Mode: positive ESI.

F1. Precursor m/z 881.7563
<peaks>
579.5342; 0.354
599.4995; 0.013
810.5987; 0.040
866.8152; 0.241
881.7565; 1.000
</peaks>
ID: Best ion formula, uncertain: C55H102NaO6+. Confidence 0.59. RT = 683 s

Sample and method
Organism: Mus musculus
Preparation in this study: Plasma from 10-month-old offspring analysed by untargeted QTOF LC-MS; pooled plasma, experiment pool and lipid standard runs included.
Treatment: maternal Western diet plus BPA
Material: plasma
Time: 10 months
Dataset: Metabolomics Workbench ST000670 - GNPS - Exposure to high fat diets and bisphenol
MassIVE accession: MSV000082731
